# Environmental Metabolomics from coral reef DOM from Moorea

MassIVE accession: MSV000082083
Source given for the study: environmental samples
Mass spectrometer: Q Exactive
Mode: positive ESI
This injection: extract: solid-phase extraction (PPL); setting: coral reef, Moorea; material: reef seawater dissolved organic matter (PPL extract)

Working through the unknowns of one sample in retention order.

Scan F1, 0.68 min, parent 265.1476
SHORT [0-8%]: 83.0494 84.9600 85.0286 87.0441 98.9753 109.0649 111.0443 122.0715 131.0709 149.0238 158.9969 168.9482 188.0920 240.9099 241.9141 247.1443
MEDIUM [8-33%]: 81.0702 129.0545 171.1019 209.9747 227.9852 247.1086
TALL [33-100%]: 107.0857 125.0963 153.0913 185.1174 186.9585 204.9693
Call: Low-mass fragments fit 131.0709 C6H11O3+, 107.0857 C8H11+, 87.0441 C4H7O2+, 81.0702 C6H9+. No confident formula. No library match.

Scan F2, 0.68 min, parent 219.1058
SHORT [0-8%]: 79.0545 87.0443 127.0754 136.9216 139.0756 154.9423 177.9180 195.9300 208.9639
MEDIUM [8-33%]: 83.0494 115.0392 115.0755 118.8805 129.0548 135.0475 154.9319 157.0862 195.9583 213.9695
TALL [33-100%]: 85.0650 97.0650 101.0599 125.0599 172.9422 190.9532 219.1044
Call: Ion formula probably C10H19O3S+. This scan alone may not settle the call.
Fragment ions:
- 79.0545 = C6H7+
- 83.0494 = C5H7O+
- 85.0650 = C5H9O+
- 97.0650 = C6H9O+
- 101.0599 = C5H9O2+
- 115.0392 = C5H7O3+
- 115.0755 = C6H11O2+
- 125.0599 = C7H9O2+ (C3H10OS lost)
- 129.0548 = C6H9O3+ (C4H10S lost)
- 135.0475 = C5H11O2S+ (C5H8O lost)
- 139.0756 = C8H11O2+ (C2H8OS lost)
- 157.0862 = C8H13O3+ (C2H6S lost)
- 219.1044 = C10H19O3S+ precursor

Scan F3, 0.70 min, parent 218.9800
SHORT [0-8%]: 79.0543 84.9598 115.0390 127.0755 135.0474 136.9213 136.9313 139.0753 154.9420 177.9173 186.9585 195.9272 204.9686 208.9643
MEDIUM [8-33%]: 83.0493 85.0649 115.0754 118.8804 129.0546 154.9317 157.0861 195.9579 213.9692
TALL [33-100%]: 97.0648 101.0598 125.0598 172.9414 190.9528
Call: Reads as inorganic or metal-containing ion. This scan alone may not settle the call.

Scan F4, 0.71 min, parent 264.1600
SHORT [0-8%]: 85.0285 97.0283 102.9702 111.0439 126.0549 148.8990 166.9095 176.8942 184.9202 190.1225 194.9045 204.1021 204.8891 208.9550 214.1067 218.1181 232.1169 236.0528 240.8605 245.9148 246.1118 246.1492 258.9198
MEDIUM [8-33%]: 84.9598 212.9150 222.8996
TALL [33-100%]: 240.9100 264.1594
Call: Ion formula probably C15H22NO3+. This scan alone may not settle the call.

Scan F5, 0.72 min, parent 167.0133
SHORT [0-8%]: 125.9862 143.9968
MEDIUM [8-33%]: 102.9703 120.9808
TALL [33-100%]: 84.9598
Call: Reads as inorganic or metal-containing ion.

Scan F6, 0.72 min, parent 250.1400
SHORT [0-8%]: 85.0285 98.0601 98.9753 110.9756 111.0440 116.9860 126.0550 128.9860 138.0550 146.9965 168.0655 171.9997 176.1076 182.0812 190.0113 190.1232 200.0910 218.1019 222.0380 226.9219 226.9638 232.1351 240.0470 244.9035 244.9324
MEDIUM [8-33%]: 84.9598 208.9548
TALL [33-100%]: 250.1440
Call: Low-mass fragments fit 126.0550 C6H8NO2+, 111.0440 C6H7O2+, 98.0601 C5H8NO+, 85.0285 C4H5O2+. No confident formula. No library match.

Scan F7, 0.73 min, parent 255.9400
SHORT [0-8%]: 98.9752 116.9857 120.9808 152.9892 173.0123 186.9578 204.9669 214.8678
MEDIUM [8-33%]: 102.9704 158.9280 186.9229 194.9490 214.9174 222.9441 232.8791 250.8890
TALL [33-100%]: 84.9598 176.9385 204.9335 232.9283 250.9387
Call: Reads as inorganic or metal-containing ion.

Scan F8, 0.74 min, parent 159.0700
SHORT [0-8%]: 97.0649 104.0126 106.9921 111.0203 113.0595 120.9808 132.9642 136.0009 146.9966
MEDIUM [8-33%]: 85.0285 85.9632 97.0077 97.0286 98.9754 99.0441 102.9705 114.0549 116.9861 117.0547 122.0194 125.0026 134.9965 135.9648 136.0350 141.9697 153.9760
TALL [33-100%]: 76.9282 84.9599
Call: Reads as inorganic or metal-containing ion. This scan alone may not settle the call.

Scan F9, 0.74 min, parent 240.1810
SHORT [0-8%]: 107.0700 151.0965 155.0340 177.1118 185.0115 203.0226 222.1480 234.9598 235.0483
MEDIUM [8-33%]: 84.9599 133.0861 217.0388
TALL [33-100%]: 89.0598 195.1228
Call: Likely 3,6,9,12-Tetraoxatetradecan-1-ol, CCOCCOCCOCCOCCO (C10H22O5, [M+NH4]+). Class: Organooxygen compounds.
Fragment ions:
- 89.0598 = C4H9O2+
- 107.0700 = C4H11O3+ (*OCCOCCO)
- 151.0965 = C6H15O4+ (*OCCOCCOCCO)
- 177.1118 = C8H17O4+ (C2H9NO lost)
- 195.1228 = C8H19O5+ (C2H7N lost)
Possible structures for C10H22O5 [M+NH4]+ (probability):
- 3,6,9,12-Tetraoxatetradecan-1-ol, CCOCCOCCOCCOCCO (70%)
- something else (30%)

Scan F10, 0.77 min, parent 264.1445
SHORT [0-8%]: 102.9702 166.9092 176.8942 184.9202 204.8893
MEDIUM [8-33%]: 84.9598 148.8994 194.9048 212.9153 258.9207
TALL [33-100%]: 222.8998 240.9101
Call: Reads as inorganic or metal-containing ion.

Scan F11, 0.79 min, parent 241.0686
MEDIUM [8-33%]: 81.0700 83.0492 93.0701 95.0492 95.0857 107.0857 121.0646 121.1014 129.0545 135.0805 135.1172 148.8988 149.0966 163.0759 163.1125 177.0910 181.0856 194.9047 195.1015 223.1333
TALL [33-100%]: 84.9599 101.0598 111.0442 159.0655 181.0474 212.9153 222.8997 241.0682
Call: Ion formula probably C9H14NaO6+.
Fragment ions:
- 81.0700 = C6H9+
- 83.0492 = C5H7O+
- 93.0701 = C7H9+
- 95.0492 = C6H7O+
- 95.0857 = C7H11+
- 101.0598 = C5H9O2+
- 111.0442 = C6H7O2+
- 121.0646 = C8H9O+
- 129.0545 = C6H9O3+
- 159.0655 = C7H11O4+ (C2H3NaO2 lost)
- 181.0474 = C7H10NaO4+ (C2H4O2 lost)
- 241.0682 = C9H14NaO6+ precursor
Possible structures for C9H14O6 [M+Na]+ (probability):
- triacetin, CC(=O)OCC(COC(C)=O)OC(C)=O (17%)
- 3-acetyloxy-2-(acetyloxymethyl)-2-methylpropanoic acid, CC(=O)OCC(C)(COC(C)=O)C(=O)O (9%)
- something else (74%)

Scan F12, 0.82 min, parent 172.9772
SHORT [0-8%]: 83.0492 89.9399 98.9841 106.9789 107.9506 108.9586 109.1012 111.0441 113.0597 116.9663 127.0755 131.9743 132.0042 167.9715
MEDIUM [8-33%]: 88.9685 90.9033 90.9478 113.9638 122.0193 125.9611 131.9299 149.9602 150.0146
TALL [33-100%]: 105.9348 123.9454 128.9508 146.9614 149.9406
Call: Reads as inorganic or metal-containing ion.

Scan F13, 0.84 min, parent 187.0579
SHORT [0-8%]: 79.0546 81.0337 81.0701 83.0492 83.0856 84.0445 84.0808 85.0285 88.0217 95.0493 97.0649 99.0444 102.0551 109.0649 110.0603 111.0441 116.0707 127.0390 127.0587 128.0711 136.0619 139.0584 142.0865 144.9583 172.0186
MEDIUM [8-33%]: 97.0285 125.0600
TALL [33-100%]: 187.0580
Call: Low-mass fragments fit 136.0619 C5H6N5+, 110.0603 C6H8NO+, 84.0445 C4H6NO+. No confident formula. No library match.

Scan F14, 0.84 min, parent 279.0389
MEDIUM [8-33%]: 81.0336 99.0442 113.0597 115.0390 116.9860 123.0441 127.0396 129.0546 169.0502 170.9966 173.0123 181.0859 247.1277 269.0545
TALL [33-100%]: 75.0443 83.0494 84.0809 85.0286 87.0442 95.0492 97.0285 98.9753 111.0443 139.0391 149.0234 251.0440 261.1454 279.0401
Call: Reads as calcium adduct ion (CaC8H15O8+).

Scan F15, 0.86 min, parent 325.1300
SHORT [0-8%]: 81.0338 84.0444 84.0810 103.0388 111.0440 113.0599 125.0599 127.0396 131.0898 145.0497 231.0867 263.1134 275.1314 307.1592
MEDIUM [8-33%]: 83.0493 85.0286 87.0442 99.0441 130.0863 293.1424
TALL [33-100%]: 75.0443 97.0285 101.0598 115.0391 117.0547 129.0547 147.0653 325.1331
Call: Ranked ion formulas (unconfirmed): C17H17N4O3+ (85% of fragment height). The first would be C17H16N4O3 as [M+H]+. Assuming C17H17N4O3+: fragment formulas: 129.0547 C6H9O3+, 117.0547 C5H9O3+, 115.0391 C5H7O3+, 111.0440 C6H7O2+, 103.0388 C4H7O3+, 101.0598 C5H9O2+, 99.0441 C5H7O2+, 97.0285 C5H5O2+, 87.0442 C4H7O2+, 85.0286 C4H5O2+, 84.0810 C5H10N+, 83.0493 C5H7O+, 75.0443 C3H7O2+. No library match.

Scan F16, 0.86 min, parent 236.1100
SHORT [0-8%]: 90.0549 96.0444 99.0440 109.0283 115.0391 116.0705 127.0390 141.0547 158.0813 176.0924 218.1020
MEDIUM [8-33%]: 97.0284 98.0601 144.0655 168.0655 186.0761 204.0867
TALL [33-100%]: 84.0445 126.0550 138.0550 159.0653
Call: Low-mass fragments fit 98.0601 C5H8NO+, 96.0444 C5H6NO+, 84.0445 C4H6NO+. No confident formula. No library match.

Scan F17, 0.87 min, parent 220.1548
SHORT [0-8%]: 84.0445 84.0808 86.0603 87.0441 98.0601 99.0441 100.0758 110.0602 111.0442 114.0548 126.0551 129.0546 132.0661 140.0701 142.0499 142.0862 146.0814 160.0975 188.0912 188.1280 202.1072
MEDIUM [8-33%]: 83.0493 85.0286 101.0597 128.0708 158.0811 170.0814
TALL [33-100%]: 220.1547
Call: Ion formula probably C10H22NO4+.
Fragment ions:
- 83.0493 = C5H7O+
- 84.0445 = C4H6NO+
- 84.0808 = C5H10N+
- 85.0286 = C4H5O2+
- 86.0603 = C4H8NO+
- 87.0441 = C4H7O2+
- 98.0601 = C5H8NO+
- 99.0441 = C5H7O2+
- 100.0758 = C5H10NO+
- 101.0597 = C5H9O2+
- 110.0602 = C6H8NO+
- 111.0442 = C6H7O2+
- 114.0548 = C5H8NO2+
- 132.0661 = C5H10NO3+ (C5H12O lost)
- 140.0701 = C7H10NO2+ (C3H12O2 lost)
- 142.0862 = C7H12NO2+ (C3H10O2 lost)
- 146.0814 = C6H12NO3+ (C4H10O lost)
- 158.0811 = C7H12NO3+ (C3H10O lost)
- 160.0975 = C7H14NO3+ (C3H8O lost)
- 188.1280 = C9H18NO3+ (CH4O lost)
- 220.1547 = C10H22NO4+ precursor

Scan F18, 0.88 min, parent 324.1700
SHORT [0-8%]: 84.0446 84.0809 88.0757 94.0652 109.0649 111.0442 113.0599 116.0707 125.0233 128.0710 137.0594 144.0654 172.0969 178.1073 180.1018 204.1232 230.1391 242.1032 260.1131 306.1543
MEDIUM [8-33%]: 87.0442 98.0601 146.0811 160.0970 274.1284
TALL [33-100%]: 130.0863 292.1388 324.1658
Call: Low-mass fragments fit 172.0969 C8H14NO3+, 160.0970 C7H14NO3+, 146.0811 C6H12NO3+, 130.0863 C6H12NO2+, 116.0707 C5H10NO2+, 98.0601 C5H8NO+, 94.0652 C6H8N+, 88.0757 C4H10NO+, 87.0442 C4H7O2+, 84.0446 C4H6NO+. No confident formula. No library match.

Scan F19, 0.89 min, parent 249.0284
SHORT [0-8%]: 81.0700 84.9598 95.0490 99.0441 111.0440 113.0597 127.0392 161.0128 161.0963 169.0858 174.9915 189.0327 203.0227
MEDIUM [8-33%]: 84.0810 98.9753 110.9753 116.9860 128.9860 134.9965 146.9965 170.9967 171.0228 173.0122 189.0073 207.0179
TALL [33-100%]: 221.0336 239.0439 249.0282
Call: Reads as calcium adduct ion (CaC7H13O7+).
